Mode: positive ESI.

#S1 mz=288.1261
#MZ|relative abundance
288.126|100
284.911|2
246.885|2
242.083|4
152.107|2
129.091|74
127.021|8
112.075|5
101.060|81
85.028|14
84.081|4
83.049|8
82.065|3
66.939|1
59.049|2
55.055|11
Ranked ion formulas (unconfirmed): C13H22NO4S+ (score 0.86, explains 87%). If right, neutral C13H21NO4S, [M+H]+. Under C13H22NO4S+: fragment formulas: 129.091 C7H13O2+, 127.021 C6H7OS+, 112.075 C6H10NO+, 101.060 C5H9O2+, 85.028 C4H5O2+, 84.081 C5H10N+, 83.049 C5H7O+, 55.055 C4H7+. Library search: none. It comes off at 3.9 min.

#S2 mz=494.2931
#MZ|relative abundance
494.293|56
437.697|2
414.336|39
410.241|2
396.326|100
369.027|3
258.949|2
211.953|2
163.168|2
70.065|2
Tentative composition C27H44NO5S+. (p = 0.74). It comes off at 3.7 min.
Annotated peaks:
  494.293 C27H44NO5S+ (precursor)
  414.336 C27H44NO2+ (loss of SO3)
  396.326 C27H42NO+ (loss of H2O4S)

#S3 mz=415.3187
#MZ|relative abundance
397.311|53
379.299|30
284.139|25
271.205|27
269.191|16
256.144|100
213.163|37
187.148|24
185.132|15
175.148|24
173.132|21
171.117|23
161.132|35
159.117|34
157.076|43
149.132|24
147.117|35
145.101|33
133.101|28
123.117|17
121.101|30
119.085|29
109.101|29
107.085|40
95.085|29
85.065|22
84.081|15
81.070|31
Fragments with one fitting formula: 173.132 C13H17+, 171.117 C13H15+, 161.132 C12H17+, 159.117 C12H15+, 157.076 C10H9N2+, 149.132 C11H17+, 147.117 C11H15+, 145.101 C11H13+, 133.101 C10H13+, 123.117 C9H15+, 119.085 C9H11+, 109.101 C8H13+, 107.085 C8H11+, 95.085 C7H11+, 85.065 C5H9O+, 84.081 C5H10N+, 81.070 C6H9+. Formula: undetermined. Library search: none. It comes off at 4.0 min.

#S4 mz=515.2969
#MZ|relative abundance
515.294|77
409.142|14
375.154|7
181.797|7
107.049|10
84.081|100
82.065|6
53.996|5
Fragments with one fitting formula: 107.049 C7H7O+, 84.081 C5H10N+, 82.065 C5H8N+. Possible markers: 84.081 (lysine or pipecolate immonium). Formula: undetermined. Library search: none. It comes off at 3.9 min.

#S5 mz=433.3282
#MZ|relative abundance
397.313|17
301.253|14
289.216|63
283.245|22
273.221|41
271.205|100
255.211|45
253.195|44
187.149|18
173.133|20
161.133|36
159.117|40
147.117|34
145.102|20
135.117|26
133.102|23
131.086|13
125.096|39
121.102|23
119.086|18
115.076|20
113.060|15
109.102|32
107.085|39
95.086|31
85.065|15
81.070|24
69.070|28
Fragments with one fitting formula: 161.133 C12H17+, 159.117 C12H15+, 147.117 C11H15+, 125.096 C8H13O+, 119.086 C9H11+, 113.060 C6H9O2+, 109.102 C8H13+, 107.085 C8H11+, 85.065 C5H9O+. Formula: undetermined. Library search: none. It comes off at 3.8 min.

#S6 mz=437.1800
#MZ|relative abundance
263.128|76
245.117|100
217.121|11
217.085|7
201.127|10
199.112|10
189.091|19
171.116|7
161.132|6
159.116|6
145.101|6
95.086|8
Ion C22H29O9+, likely [M+H]+ of C22H28O9; structure open. (p = 0.79). It comes off at 3.8 min.
Annotated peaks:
  263.128 C15H19O4+
  245.117 C15H17O3+
  217.085 C13H13O3+
  201.127 C14H17O+
  199.112 C14H15O+
  189.091 C12H13O2+
  171.116 C13H15+
  161.132 C12H17+
  159.116 C12H15+
  145.101 C11H13+
  95.086 C7H11+

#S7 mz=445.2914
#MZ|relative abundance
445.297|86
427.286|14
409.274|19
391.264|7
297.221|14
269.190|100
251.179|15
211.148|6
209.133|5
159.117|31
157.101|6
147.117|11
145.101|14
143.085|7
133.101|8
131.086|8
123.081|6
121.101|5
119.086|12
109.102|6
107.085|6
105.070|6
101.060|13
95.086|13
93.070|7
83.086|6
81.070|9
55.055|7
Fragments with one fitting formula: 159.117 C12H15+, 157.101 C12H13+, 147.117 C11H15+, 145.101 C11H13+, 143.085 C11H11+, 133.101 C10H13+, 131.086 C10H11+, 123.081 C8H11O+, 119.086 C9H11+, 109.102 C8H13+, 107.085 C8H11+, 105.070 C8H9+, 101.060 C5H9O2+, 95.086 C7H11+, 93.070 C7H9+, 83.086 C6H11+, 81.070 C6H9+. Formula: undetermined. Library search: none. It comes off at 3.7 min.

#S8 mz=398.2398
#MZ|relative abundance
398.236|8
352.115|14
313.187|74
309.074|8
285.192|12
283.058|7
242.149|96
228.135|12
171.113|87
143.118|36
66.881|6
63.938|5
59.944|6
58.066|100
Ranked ion formulas (unconfirmed): C18H32N5O5+ (score 0.50, explains 76%). If right, neutral C18H31N5O5, [M+H]+. Under C18H32N5O5+: fragments: 313.187 C14H25N4O4+, 285.192 C13H25N4O3+, 242.149 C11H20N3O3+, 228.135 C10H18N3O3+, 171.113 C8H15N2O2+, 143.118 C7H15N2O+, 58.066 C3H8N+. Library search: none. It comes off at 3.7 min.

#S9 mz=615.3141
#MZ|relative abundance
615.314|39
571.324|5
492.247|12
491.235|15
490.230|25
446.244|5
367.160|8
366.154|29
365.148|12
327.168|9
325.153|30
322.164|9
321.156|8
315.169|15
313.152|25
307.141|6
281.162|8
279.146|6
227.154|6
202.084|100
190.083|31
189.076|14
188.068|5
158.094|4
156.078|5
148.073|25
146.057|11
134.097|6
Tentatively Urobilinogen, CCC1=C(C)C(Cc2[nH]c(Cc3[nH]c(CC4NC(=O)C(C)=C4CC)c(C)c3CCC(=O)O)c(CCC(=O)O)c2C)NC1=O (C33H44N4O6, [M+Na]+). Likely class: Tetrapyrroles and derivatives. (p = 0.63). It comes off at 3.9 min.
Chance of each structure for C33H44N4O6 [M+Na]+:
  Urobilinogen, CCC1=C(C)C(Cc2[nH]c(Cc3[nH]c(CC4NC(=O)C(C)=C4CC)c(C)c3CCC(=O)O)c(CCC(=O)O)c2C)NC1=O, p=0.63
  CCC1=C(C)C(Cc2[nH]c(Cc3[nH]c(CC4NC(=O)C(CC)=C4C)c(C)c3CCC(=O)O)c(CCC(=O)O)c2C)NC1=O, p=0.04
  something else, p=0.33
Annotated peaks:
  615.314 C33H44N4NaO6+ (precursor)
  571.324 C32H44N4NaO4+ (loss of CO2)
  492.247 C26H35N3NaO5+
  490.230 C26H33N3NaO5+
  446.244 C27H32N3O3+
  365.148 C19H22N2NaO4+
  327.168 C17H24N2NaO3+
  325.153 C17H22N2NaO3+
  322.164 C17H24NO5+
  313.152 C16H22N2NaO3+
  281.162 C16H22N2NaO+
  279.146 C16H20N2NaO+
  227.154 C15H19N2+
  202.084 C10H13NNaO2+
  190.083 C9H13NNaO2+
  188.068 C9H11NNaO2+
  158.094 C9H13NNa+
  156.078 C9H11NNa+
  148.073 C7H11NNaO+
  146.057 C7H9NNaO+
  134.097 C9H12N+

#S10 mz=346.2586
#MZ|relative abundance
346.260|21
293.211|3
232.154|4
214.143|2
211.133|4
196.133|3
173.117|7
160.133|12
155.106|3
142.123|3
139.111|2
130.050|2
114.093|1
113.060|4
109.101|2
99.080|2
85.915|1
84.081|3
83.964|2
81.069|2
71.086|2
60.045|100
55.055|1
Tentative composition C18H36NO5+. A better scan would help confirm this. (p = 0.82). It comes off at 3.8 min.
Annotated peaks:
  346.260 C18H36NO5+ (precursor)
  232.154 C11H22NO4+
  173.117 C9H17O3+
  160.133 C8H18NO2+
  60.045 C2H6NO+

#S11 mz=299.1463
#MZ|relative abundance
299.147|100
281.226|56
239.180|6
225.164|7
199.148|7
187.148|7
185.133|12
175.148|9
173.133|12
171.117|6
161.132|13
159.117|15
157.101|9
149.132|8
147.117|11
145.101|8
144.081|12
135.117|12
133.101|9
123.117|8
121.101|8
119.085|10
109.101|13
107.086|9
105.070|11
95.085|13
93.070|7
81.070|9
Fragments with one fitting formula: 171.117 C13H15+, 161.132 C12H17+, 159.117 C12H15+, 157.101 C12H13+, 149.132 C11H17+, 147.117 C11H15+, 145.101 C11H13+, 144.081 C10H10N+, 133.101 C10H13+, 123.117 C9H15+, 119.085 C9H11+, 109.101 C8H13+, 107.086 C8H11+, 105.070 C8H9+, 95.085 C7H11+, 93.070 C7H9+, 81.070 C6H9+. Formula: undetermined. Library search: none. It comes off at 3.8 min.

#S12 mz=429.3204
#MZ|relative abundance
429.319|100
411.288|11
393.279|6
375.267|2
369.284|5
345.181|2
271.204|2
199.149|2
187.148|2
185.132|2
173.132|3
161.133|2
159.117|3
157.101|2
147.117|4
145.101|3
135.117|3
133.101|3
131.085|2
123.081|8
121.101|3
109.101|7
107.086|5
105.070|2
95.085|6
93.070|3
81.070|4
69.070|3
Tentative composition C24H45O6+. (p = 0.54). It comes off at 4.1 min.
Annotated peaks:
  429.319 C24H45O6+ (precursor)
  187.148 C14H19+
  185.132 C14H17+
  173.132 C13H17+
  161.133 C12H17+
  159.117 C12H15+
  157.101 C12H13+
  147.117 C11H15+
  145.101 C11H13+
  133.101 C10H13+
  131.085 C10H11+
  123.081 C8H11O+
  109.101 C8H13+
  107.086 C8H11+
  105.070 C8H9+
  95.085 C7H11+
  93.070 C7H9+
  81.070 C6H9+
  69.070 C5H9+

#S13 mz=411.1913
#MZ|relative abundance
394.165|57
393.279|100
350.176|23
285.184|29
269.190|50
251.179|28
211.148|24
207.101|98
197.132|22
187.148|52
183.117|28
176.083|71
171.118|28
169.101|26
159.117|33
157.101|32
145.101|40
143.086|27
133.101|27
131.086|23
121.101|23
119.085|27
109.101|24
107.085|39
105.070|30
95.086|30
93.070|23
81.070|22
Tentative composition C23H27N2O5+. A better scan would help confirm this. (p = 0.82). It comes off at 4.0 min.
Annotated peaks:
  394.165 C23H24NO5+ (loss of NH3)
  350.176 C22H24NO3+ (loss of CH3NO2)
  285.184 C19H25O2+
  269.190 C19H25O+
  251.179 C19H23+
  211.148 C16H19+
  207.101 C12H15O3+
  197.132 C15H17+
  187.148 C14H19+
  183.117 C14H15+
  176.083 C11H12O2+•
  171.118 C13H15+
  169.101 C13H13+
  159.117 C12H15+
  157.101 C12H13+
  145.101 C11H13+
  143.086 C11H11+
  133.101 C10H13+
  131.086 C10H11+
  119.085 C9H11+
  109.101 C8H13+
  107.085 C8H11+
  105.070 C8H9+
  95.086 C7H11+
  93.070 C7H9+
  81.070 C6H9+

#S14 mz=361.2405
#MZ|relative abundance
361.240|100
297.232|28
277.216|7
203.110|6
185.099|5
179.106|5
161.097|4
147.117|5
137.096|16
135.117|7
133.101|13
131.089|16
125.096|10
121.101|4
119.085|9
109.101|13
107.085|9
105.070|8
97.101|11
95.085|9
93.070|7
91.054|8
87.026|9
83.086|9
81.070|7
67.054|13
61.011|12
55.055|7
Fragments with one fitting formula: 147.117 C11H15+, 137.096 C9H13O+, 133.101 C10H13+, 125.096 C8H13O+, 119.085 C9H11+, 109.101 C8H13+, 107.085 C8H11+, 105.070 C8H9+, 97.101 C7H13+, 95.085 C7H11+, 93.070 C7H9+, 91.054 C7H7+, 83.086 C6H11+, 81.070 C6H9+, 67.054 C5H7+, 55.055 C4H7+. Possible markers: 91.054 (benzyl or tropylium). Formula: undetermined. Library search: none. It comes off at 4.0 min.

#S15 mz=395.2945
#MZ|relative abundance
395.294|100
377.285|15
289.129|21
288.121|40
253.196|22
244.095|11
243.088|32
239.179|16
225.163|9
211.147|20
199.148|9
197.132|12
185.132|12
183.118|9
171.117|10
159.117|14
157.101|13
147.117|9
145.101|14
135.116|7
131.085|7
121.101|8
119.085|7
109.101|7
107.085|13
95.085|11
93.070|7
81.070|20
Neutral losses: H2O to 377.285. Fragments with one fitting formula: 171.117 C13H15+, 159.117 C12H15+, 157.101 C12H13+, 147.117 C11H15+, 145.101 C11H13+, 131.085 C10H11+, 119.085 C9H11+, 109.101 C8H13+, 107.085 C8H11+, 95.085 C7H11+, 93.070 C7H9+, 81.070 C6H9+. Formula: undetermined. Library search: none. It comes off at 4.0 min.

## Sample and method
Source given for the study: environmental samples
MS platform: Q Exactive
Preparation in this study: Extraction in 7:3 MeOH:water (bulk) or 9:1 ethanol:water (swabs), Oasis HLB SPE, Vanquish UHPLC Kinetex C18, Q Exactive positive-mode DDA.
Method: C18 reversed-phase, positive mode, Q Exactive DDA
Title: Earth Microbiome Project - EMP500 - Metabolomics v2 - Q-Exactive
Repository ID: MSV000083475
